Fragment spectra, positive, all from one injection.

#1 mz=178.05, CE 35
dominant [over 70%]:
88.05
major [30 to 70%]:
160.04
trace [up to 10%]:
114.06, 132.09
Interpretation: Ion formula probably C6H12NO3S+. A better scan would help confirm this. tR 533 s.

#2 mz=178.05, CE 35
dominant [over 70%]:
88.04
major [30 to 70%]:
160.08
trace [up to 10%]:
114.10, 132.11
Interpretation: Ion formula C6H12NO3S+; adduct and structure open. A better scan would help confirm this. tR 511 s.

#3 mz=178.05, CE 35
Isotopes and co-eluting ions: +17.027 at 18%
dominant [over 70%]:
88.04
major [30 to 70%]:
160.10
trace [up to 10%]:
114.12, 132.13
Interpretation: Ion formula C6H12NO3S+; adduct and structure open. A better scan would help confirm this. tR 521 s.

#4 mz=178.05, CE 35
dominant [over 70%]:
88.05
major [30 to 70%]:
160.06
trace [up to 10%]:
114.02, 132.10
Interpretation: Ion formula probably C6H12NO3S+. A better scan would help confirm this. Confidence 0.83. tR 523 s.

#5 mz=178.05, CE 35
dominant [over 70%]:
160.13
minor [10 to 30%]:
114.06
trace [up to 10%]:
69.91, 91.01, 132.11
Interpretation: Ion formula probably C6H12NO3S+. A better scan would help confirm this. tR 536 s.

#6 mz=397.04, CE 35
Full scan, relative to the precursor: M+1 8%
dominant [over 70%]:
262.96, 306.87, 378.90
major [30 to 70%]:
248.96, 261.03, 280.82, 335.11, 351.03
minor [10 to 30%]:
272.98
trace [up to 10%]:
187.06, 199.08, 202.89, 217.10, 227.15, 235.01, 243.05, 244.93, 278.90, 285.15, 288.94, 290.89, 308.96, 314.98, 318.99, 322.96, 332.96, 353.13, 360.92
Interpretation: Reads as inorganic or metal-containing ion. Confidence 0.65. tR 516 s.

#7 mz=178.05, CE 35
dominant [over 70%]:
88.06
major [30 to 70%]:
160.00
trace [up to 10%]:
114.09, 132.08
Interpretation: Ion formula C6H12NO3S+; adduct and structure open. A better scan would help confirm this. tR 519 s.

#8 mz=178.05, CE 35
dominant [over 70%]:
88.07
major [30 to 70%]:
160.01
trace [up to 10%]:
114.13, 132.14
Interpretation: Ion formula probably C6H12NO3S+. A better scan would help confirm this. tR 526 s.

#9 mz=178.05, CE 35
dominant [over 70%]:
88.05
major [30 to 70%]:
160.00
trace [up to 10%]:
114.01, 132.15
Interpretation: Ion formula C6H12NO3S+; adduct and structure open. A better scan would help confirm this. Confidence 0.95. tR 514 s.

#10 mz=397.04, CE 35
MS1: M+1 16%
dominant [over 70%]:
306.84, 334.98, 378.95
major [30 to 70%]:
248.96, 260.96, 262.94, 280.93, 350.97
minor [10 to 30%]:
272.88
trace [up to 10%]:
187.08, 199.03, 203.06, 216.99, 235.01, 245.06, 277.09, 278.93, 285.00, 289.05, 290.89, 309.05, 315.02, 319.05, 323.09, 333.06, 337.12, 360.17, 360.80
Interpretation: Reads as inorganic or metal-containing ion. Confidence 0.65. tR 513 s.

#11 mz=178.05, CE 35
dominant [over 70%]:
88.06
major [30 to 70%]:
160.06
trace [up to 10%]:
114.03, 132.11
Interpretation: Ion formula probably C6H12NO3S+. A better scan would help confirm this. tR 513 s.

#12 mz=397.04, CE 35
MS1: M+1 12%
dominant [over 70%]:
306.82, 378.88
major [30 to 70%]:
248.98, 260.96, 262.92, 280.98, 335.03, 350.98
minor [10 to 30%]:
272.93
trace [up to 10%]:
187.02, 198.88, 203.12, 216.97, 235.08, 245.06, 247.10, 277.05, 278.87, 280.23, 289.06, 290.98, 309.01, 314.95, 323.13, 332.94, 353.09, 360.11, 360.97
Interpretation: Reads as inorganic or metal-containing ion. Confidence 0.65. tR 515 s.

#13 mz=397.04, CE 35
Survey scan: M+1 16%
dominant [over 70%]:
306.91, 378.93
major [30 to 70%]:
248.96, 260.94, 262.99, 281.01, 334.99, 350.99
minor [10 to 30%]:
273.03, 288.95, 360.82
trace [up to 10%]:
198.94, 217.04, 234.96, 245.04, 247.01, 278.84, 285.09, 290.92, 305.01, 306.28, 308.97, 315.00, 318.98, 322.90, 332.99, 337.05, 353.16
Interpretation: Reads as inorganic or metal-containing ion. Confidence 0.65. tR 531 s.

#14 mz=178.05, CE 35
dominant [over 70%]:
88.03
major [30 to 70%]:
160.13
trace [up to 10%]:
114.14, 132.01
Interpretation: Ion formula probably C6H12NO3S+. A better scan would help confirm this. Confidence 0.83. tR 529 s.

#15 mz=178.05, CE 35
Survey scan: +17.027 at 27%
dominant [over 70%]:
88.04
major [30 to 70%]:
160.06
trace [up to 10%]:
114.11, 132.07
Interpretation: Ion formula C6H12NO3S+; adduct and structure open. A better scan would help confirm this. tR 525 s.

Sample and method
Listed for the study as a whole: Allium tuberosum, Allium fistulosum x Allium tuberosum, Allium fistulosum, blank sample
MS platform: LTQ-FT (Thermo Fisher Scientific)
Run details: organism: Allium fistulosum; tissue: leaf; cultivar: Nissatonegi
Study: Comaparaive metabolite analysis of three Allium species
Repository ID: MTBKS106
